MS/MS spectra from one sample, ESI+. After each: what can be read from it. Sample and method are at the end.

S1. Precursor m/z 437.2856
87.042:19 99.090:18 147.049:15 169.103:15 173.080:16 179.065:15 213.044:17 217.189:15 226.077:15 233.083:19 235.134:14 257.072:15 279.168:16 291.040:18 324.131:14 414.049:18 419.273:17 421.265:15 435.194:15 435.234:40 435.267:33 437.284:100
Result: Losses from the precursor: H2O to 419.273. No confident formula. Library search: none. tR 3.9 min.

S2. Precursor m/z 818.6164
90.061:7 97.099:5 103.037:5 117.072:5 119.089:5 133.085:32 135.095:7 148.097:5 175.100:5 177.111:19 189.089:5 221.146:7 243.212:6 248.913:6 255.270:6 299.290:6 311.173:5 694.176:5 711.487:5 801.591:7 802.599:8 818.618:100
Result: Losses from the precursor: NH3 to 801.591. Low-mass fragments fit 103.037 C4H7O3+, 97.099 C7H13+. No confident formula. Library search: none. tR 7.5 min.

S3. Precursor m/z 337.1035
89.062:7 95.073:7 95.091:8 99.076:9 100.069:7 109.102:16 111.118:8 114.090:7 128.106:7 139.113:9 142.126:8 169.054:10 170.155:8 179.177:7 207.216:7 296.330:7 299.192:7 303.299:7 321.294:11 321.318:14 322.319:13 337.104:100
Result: Ion formula probably C18H18NaO5+. The call may need more than this one scan. tR 8.4 min.

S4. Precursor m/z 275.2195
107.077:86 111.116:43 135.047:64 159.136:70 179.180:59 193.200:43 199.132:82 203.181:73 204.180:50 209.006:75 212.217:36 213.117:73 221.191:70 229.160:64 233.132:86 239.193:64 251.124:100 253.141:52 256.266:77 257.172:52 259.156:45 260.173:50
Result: Ion formula probably C15H31O4+. This scan alone may not settle the call. Much of the strong signal is not assigned to this ion. tR 4.9 min.

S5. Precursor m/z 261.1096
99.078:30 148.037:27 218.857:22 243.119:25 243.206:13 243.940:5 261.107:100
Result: Ion formula probably C13H18NaO4+. This scan alone may not settle the call. Much of the strong signal is not assigned to this ion. tR 5.8 min.

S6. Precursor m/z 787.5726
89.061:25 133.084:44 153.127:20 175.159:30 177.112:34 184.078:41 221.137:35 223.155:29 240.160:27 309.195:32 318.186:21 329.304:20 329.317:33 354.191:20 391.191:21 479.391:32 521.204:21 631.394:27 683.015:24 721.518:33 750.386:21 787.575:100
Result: Ion formula probably C40H83O14+. This scan alone may not settle the call. tR 7.2 min.

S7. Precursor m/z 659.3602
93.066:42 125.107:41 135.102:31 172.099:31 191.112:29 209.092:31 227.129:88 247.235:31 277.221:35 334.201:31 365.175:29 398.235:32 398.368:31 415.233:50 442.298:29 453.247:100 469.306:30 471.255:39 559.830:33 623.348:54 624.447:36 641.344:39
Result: Ion formula probably C33H55O13+. This scan alone may not settle the call. Estimated probability 0.70. tR 5.3 min.
Peaks:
- 623.348: C33H51O11+ loss of 2 H2O
- 471.255: C24H39O9+
- 469.306: C22H45O10+
- 453.247: C24H37O8+
- 415.233: C21H35O8+
- 227.129: C12H19O4+
- 135.102: C6H15O3+

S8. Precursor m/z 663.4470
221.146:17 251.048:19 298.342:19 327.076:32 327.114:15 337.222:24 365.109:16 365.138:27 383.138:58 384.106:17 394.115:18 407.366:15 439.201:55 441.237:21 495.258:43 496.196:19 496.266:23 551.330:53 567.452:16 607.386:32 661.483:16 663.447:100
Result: C42H64O4P+; most likely C42H63O4P as [M+H]+. No structure assigned. This scan alone may not settle the call. Estimated probability 0.74. tR 8.8 min.
Ranked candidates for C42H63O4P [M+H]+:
- Tris(2,4-di-tert-butylphenyl)phosphate, CC(C)(C)c1ccc(OP(=O)(Oc2ccc(C(C)(C)C)cc2C(C)(C)C)Oc2ccc(C(C)(C)C)cc2C(C)(C)C)c(C(C)(C)C)c1: 29%
- CC(C)(C)c1cc(OP(=O)(Oc2ccc(C(C)(C)C)cc2C(C)(C)C)Oc2ccc(C(C)(C)C)cc2C(C)(C)C)cc(C(C)(C)C)c1: 3%
- tris(2,6-ditert-butylphenyl) phosphate, CC(C)(C)c1cccc(C(C)(C)C)c1OP(=O)(Oc1c(C(C)(C)C)cccc1C(C)(C)C)Oc1c(C(C)(C)C)cccc1C(C)(C)C: 3%
- none of these: 65%
Peaks:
- 663.447: precursor
- 607.386: C38H56O4P+ loss of C4H8
- 567.452: C41H59O+ loss of CH5O3P
- 551.330: C34H48O4P+
- 439.201: C26H32O4P+
- 383.138: C22H24O4P+
- 327.076: C18H16O4P+

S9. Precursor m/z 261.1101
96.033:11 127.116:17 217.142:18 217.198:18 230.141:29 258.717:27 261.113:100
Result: Ion formula probably C13H18NaO4+. This ion alone may not settle the call. tR 6.4 min.

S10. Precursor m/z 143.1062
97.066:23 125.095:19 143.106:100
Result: The ion is C8H15O2+. This scan alone may not settle the call. Estimated probability 0.90. tR 4.4 min.
Peaks:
- 143.106: precursor
- 125.095: C8H13O+ loss of H2O
- 97.066: C6H9O+ loss of C2H6O

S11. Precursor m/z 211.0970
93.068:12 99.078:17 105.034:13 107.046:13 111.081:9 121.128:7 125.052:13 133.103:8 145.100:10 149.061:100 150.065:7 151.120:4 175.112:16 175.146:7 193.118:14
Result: Ion formula probably C11H15O4+. This scan alone may not settle the call. Estimated probability 0.84. tR 4.4 min.
Ranked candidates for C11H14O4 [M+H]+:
- 2-(2-Hydroxyethoxy)ethyl benzoate, O=C(OCCOCCO)c1ccccc1: 12%
- none of these: 88%
Peaks:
- 149.061: C9H9O2+ loss of C2H6O2
- 133.103: C10H13+ loss of CH2O4
- 111.081: C7H11O+
- 105.034: C7H5O+
- 93.068: C7H9+

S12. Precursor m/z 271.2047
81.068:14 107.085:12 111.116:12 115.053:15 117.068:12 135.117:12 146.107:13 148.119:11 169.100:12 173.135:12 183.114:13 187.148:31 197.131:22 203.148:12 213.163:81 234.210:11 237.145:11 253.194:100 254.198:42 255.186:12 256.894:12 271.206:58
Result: Ion formula probably C19H27O+. Estimated probability 0.85. tR 6.8 min.
Ranked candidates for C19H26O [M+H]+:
- CC1=CC2=CCC3C(CCC4(C)C(=O)CCC34)C2CC1: 10%
- Androsta-3,5-dien-17-one, CC12CCC3C(CC=C4C=CCCC43C)C1CCC2=O: 5%
- C=C1CCC2C(=CCC3C2CCC2(C)C(=O)CCC32)C1: 4%
- none of these: 81%
Peaks:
- 271.206: precursor
- 253.194: C19H25+ loss of H2O
- 213.163: C16H21+ loss of C3H6O
- 197.131: C15H17+ loss of C4H10O
- 187.148: C14H19+ loss of C5H8O
- 169.100: C13H13+
- 135.117: C10H15+
- 115.053: C9H7+
- 111.116: C8H15+
- 107.085: C8H11+

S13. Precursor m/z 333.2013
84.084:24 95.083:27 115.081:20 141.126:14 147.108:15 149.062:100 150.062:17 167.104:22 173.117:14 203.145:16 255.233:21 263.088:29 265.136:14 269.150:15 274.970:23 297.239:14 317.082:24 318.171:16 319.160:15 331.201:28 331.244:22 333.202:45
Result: Ion formula probably C18H30NaO4+. This ion alone may not settle the call. Much of the strong signal is not assigned to this ion. tR 5.7 min.

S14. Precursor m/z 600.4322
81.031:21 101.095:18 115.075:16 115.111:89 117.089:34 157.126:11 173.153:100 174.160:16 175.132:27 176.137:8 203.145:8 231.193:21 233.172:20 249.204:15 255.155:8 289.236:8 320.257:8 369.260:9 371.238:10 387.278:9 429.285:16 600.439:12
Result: Low-mass fragments fit 174.160 C8H20N3O+. No confident formula. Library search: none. tR 8.7 min.

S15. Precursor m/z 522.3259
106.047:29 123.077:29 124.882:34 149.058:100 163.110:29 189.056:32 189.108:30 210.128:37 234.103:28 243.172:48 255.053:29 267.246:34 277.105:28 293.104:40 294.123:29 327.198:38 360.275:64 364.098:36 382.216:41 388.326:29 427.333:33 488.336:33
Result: Losses from the precursor: H2S to 488.336, C6H10O5 to 360.275. No confident formula. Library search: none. tR 5.5 min.

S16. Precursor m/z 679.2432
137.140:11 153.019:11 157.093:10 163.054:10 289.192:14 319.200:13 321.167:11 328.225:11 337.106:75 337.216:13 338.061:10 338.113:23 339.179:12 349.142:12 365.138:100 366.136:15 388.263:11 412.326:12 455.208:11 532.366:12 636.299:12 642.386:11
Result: Ion formula probably C35H35N8O5S+. Estimated probability 0.58. tR 6.1 min.
Ranked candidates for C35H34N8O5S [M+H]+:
- [C-]#[N+]C(=Cc1cc2c(s1)-c1ccc(N(C)CCOC(=O)NCc3ccc(COc4nc(N)nc5nc[nH]c45)cc3)cc1C2(C)C)C(=O)OC: 20%
- COC(=O)C(C#N)=Cc1cc2c(s1)-c1ccc(N(C)CCOC(=O)NCc3ccc(COc4nc(N)nc5nc[nH]c45)cc3)cc1C2(C)C: 11%
- none of these: 69%
Peaks:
- 153.019: C7H5O4+

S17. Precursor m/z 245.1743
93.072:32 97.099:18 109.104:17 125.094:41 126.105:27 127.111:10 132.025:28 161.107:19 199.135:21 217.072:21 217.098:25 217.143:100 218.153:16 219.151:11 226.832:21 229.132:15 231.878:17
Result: [M+H]+ of C13H24O4; probably Diethyl azelate, CCOC(=O)CCCCCCCC(=O)OCC or a near isomer. Much of the strong signal is not assigned to this ion. tR 5.6 min.

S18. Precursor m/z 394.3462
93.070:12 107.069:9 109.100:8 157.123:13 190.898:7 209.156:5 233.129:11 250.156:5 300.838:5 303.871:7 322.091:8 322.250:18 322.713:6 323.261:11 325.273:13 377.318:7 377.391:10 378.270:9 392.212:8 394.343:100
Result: [M+H]+ of C28H43N, probably DODPA, CC(C)(C)CC(C)(C)c1ccc(Nc2ccc(C(C)(C)CC(C)(C)C)cc2)cc1. tR 9.0 min.

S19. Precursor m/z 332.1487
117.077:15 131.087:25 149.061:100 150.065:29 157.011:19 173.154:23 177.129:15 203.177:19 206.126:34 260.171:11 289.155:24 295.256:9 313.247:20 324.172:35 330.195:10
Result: Ion formula probably C18H22NO5+. This ion alone may not settle the call. tR 6.5 min.

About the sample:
Organism or sample type: Homo sapiens
Mass spectrometer: maXis
Study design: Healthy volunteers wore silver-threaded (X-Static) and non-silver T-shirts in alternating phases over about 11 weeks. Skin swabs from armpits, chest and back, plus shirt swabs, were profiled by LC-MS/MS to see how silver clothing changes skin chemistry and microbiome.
Sample metadata: material: skin swab, armpit; clinical group: healthy; method: reverse phase C18, positive ESI, Maxis Impact II; time: Week 12
Dataset: Lululemon clothes study
Repository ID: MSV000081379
